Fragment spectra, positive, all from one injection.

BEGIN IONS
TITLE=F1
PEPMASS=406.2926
335.235 100 C24H31O+ (H9NO3 lost)
370.272 55 C24H36NO2+ (2 H2O lost)
353.248 51 C24H33O2+ (2 H2O + NH3 lost)
352.261 36 C24H34NO+ (3 H2O lost)
388.280 31 C24H38NO3+ (H2O lost)
336.238 26
317.224 24 C24H29+ (H11NO4 lost)
371.267 23
354.255 13
389.280 8
318.226 5
119.083 5 C9H11+
105.069 5 C8H9+
109.096 4
131.087 4
100.075 3
307.244 3
270.179 3
END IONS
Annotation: Best ion formula, uncertain: C24H40NO4+. tR 785 s.
Candidates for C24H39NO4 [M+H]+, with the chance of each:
  0.18 CC(CCC(N)=O)C1CCC2C3C(=O)CC4CC(O)CCC4(C)C3CC(O)C12C (in silico)
  0.82 none of these

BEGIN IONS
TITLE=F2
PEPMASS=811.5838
406.293 100 C24H40NO4+
407.300 56
353.242 19
354.251 14
335.237 14
307.241 12 C23H31+
308.243 10 C15H34NO5+
388.282 8 C24H38NO3+
371.260 7
486.298 6
408.299 6
336.238 6 C16H34NO6+
352.250 5
390.264 5 C23H36NO4+
370.271 5 C24H36NO2+
372.266 4 C27H34N+
355.248 3
389.289 3
END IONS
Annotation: Best ion formula, uncertain: C48H79N2O8+. tR 787 s.

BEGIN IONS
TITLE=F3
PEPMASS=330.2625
277.216 100 C18H29O2+ (2 H2O + NH3 lost)
279.231 46
105.068 35 C8H9+
294.239 33 C18H32NO2+ (2 H2O lost)
91.048 33
278.229 31 C14H32NO4+ (C4H4 lost)
121.098 20
275.196 19
313.188 18
119.084 17 C9H11+
276.224 17
296.256 15
107.084 14 C8H11+
95.078 14
109.093 12
259.200 12
261.216 11
293.220 10
END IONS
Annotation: Best ion formula, uncertain: C18H36NO4+. tR 789 s.

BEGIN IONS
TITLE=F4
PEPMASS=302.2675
266.246 100 C17H32NO+ (2 H2O lost)
109.101 62 C8H13+ (C9H23NO3 lost)
95.082 60
105.068 29 C8H9+ (C9H27NO3 lost)
267.251 28
107.086 22 C8H11+ (C9H25NO3 lost)
268.225 19 C16H30NO2+ (CH6O lost)
97.091 18
114.092 16 C6H12NO+ (C11H24O2 lost)
111.107 15
135.117 15 C10H15+ (C7H21NO3 lost)
100.074 15 C5H10NO+
249.217 14 C17H29O+ (2 H2O + NH3 lost)
91.052 13
119.084 13 C9H11+ (C8H25NO3 lost)
121.103 12
128.104 12
93.066 10
END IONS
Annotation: Ion C17H36NO3+, likely [M+H]+ of C17H35NO3; structure open. tR 790 s.

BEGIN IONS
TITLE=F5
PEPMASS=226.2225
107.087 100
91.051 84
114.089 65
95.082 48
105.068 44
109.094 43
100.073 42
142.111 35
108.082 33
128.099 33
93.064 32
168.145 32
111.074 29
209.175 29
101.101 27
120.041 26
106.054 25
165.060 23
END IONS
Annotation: No annotation. tR 794 s.

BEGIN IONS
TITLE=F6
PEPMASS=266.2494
95.082 100
109.100 74 C8H13+ (C9H19NO lost)
107.085 35 C8H11+ (C9H21NO lost)
121.099 34 C9H13+ (C8H19NO lost)
105.068 34 C8H9+ (C9H23NO lost)
91.050 25
133.100 20 C10H13+ (C7H19NO lost)
93.066 18
135.115 18 C10H15+ (C7H17NO lost)
123.113 18
119.084 16 C9H11+ (C8H21NO lost)
111.083 15
97.066 12 C6H9O+ (C11H23N lost)
125.095 9 C8H13O+ (C9H19N lost)
149.132 7 C11H17+ (C6H15NO lost)
117.066 6
145.104 5
251.203 5
END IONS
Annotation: Ion formula C17H32NO+; adduct and structure open. tR 795 s.

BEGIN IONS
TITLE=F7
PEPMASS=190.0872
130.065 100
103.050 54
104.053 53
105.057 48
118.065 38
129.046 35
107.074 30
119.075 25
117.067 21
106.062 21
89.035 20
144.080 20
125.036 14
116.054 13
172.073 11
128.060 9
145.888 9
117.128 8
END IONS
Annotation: Ion C11H12NO2+, likely [M+H]+ of C11H11NO2; structure open. Some main peaks are unassigned, so the spectrum may be mixed. tR 795 s.

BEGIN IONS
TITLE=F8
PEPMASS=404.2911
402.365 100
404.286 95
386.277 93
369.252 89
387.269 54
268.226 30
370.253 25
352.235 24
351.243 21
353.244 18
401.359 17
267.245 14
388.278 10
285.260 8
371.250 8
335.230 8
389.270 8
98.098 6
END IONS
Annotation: Mass differences fit H2O to 386.277, H2O + NH3 to 369.252. By mass alone: 98.098 C6H12N+. tR 796 s.

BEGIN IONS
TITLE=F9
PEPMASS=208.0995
130.064 100 C9H8N+ (C2H6O3 lost)
172.078 31
103.052 30 C8H7+ (C3H7NO3 lost)
128.048 30 C9H6N+ (C2H8O3 lost)
131.069 23
146.087 15
154.065 11 C11H8N+ (3 H2O lost)
129.048 10
144.080 9 C10H10N+ (CH2O2 + H2O lost)
104.051 9 C7H6N+ (C4H8O3 lost)
118.063 9 C8H8N+ (C3H6O3 lost)
102.042 6
120.045 6 C7H6NO+ (C4H8O2 lost)
117.057 5
115.054 4 C9H7+ (C2H7NO3 lost)
92.024 4
137.047 4
173.080 3
END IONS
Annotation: Best ion formula, uncertain: C11H14NO3+. Another ion of the same compound would help confirm this. tR 798 s.

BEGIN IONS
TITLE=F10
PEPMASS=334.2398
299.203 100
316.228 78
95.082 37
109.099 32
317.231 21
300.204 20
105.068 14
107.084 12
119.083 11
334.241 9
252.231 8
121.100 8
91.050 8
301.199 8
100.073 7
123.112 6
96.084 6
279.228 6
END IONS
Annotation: Best ion formula, uncertain: C20H32NO3+. tR 800 s.

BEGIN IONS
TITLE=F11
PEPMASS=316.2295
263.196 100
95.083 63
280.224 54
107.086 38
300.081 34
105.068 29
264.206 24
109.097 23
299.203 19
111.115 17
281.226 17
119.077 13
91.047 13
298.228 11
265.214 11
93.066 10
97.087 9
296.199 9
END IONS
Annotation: Best ion formula, uncertain: C20H30NO2+. Another ion of the same compound would help confirm this. tR 801 s.

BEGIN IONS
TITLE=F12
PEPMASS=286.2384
121.099 100 C9H13+ (C7H19NO3 lost)
95.081 92
109.101 89 C8H13+ (C8H19NO3 lost)
107.085 77 C8H11+ (C8H21NO3 lost)
105.068 73 C8H9+ (C8H23NO3 lost)
91.050 51
268.225 49 C16H30NO2+ (H2O lost)
133.099 44 C10H13+ (C6H19NO3 lost)
111.081 43 C7H11O+ (C9H21NO2 lost)
119.084 43 C9H11+ (C7H21NO3 lost)
97.063 32 C6H9O+ (C10H23NO2 lost)
135.115 29 C10H15+ (C6H17NO3 lost)
93.066 27
251.199 26 C16H27O2+ (H2O + NH3 lost)
123.114 20
145.102 17 C11H13+ (C5H19NO3 lost)
125.095 16 C8H13O+ (C8H19NO2 lost)
131.084 15 C10H11+ (C6H21NO3 lost)
END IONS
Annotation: Best ion formula, uncertain: C16H32NO3+. tR 803 s.

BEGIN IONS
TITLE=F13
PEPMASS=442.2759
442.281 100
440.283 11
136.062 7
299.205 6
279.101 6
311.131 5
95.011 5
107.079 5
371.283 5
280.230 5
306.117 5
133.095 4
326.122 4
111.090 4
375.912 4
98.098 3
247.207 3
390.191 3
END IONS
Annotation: By mass alone: 133.095 C5H13N2O2+, 98.098 C6H12N+. tR 804 s.

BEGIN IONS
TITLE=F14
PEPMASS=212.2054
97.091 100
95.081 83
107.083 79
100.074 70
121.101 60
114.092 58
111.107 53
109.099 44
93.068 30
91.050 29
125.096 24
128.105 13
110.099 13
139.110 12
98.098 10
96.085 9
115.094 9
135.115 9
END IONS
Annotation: Unknown. tR 806 s.

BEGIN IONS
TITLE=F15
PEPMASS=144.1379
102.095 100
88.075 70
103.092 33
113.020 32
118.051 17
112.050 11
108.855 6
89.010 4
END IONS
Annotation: Ion C8H18NO+, likely [M+H]+ of C8H17NO; structure open. Some main peaks are unassigned, so the spectrum may be mixed. tR 812 s.

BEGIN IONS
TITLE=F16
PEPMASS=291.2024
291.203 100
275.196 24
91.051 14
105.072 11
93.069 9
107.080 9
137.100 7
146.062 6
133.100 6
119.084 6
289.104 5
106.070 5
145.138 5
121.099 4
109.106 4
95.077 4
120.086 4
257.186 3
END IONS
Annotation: By mass alone: 107.080 C3H11N2O2+. tR 812 s.

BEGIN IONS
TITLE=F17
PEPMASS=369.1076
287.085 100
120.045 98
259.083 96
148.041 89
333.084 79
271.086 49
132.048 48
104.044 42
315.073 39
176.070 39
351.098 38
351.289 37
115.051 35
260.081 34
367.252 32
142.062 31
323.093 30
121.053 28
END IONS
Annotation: Mass differences fit H2O to 351.098, 2 H2O to 333.084, 3 H2O to 315.073. tR 813 s.

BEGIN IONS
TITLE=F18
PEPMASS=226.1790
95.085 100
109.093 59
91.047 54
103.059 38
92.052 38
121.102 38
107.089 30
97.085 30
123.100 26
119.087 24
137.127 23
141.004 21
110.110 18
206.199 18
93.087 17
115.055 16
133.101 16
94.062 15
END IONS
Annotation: Best ion formula, uncertain: C13H24NO2+. Some main peaks are unassigned, so the spectrum may be mixed. tR 814 s.

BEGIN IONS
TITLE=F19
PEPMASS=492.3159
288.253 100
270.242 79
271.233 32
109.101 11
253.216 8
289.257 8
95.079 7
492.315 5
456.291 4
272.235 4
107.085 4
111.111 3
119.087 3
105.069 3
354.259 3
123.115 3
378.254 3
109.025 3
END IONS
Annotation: By mass alone: 109.101 C8H13+. Formula candidates: C28H46NO4S+ 0.27. tR 816 s.

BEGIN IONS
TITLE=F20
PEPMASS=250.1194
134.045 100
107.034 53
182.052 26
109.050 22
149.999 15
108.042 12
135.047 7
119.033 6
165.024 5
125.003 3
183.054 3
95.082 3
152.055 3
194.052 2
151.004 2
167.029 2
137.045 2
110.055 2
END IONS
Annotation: Formula candidates: C12H16N3O3+ 0.39. tR 817 s.

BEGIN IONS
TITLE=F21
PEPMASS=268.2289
95.082 100
109.100 100 C8H13+ (C8H17NO2 lost)
107.084 51 C8H11+ (C8H19NO2 lost)
121.099 45 C9H13+ (C7H17NO2 lost)
105.068 39 C8H9+ (C8H21NO2 lost)
133.100 34 C10H13+ (C6H17NO2 lost)
123.113 34
91.050 32
135.115 26 C10H15+ (C6H15NO2 lost)
93.067 26
119.083 25 C9H11+ (C7H19NO2 lost)
111.082 16
96.085 13
97.069 12
110.103 10
125.095 10 C8H13O+ (C8H17NO lost)
149.132 9 C11H17+ (C5H13NO2 lost)
145.103 8
END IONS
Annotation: Best ion formula, uncertain: C16H30NO2+. tR 818 s.

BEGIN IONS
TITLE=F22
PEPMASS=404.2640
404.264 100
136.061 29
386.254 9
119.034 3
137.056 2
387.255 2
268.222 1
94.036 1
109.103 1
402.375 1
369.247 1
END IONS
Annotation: Mass differences fit H2O to 386.254. Formula candidates: C18H39NNaO7+ 0.11. tR 818 s.

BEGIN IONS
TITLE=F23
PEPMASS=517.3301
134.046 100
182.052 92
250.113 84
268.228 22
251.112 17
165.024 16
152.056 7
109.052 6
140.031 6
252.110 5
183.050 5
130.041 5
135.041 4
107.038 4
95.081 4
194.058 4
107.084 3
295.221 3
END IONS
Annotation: Formula candidates: C26H49N2O6S+ 0.17. tR 820 s.

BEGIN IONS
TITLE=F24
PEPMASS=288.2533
95.082 100
109.100 83 C8H13+ (C8H21NO3 lost)
105.069 40 C8H9+ (C8H25NO3 lost)
100.073 33
121.100 31 C9H13+ (C7H21NO3 lost)
123.113 30
119.084 25 C9H11+ (C7H23NO3 lost)
107.083 24
114.092 23 C6H12NO+ (C10H22O2 lost)
135.115 21 C10H15+ (C6H19NO3 lost)
137.128 19
128.105 18 C7H14NO+ (C9H20O2 lost)
91.050 18
133.100 15 C10H13+ (C6H21NO3 lost)
144.139 14 C8H18NO+ (C8H16O2 lost)
96.083 12
111.100 11
252.229 11 C16H30NO+ (2 H2O lost)
END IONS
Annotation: Ion C16H34NO3+, likely [M+H]+ of C16H33NO3; structure open. tR 821 s.

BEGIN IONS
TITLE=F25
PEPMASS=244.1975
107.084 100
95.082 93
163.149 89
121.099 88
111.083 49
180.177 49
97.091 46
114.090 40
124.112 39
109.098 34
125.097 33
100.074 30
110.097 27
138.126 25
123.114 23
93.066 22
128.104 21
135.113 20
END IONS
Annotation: No annotation. tR 821 s.

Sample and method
Species: Bacteria (unidentified marine isolate)
Acquired on: micrOTOF-Q II
Material: bacterial culture extract
Medium: A1 liquid medium
Extract: ethyl acetate
Method: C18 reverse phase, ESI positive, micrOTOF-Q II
Insecticidal activity class: C
Project: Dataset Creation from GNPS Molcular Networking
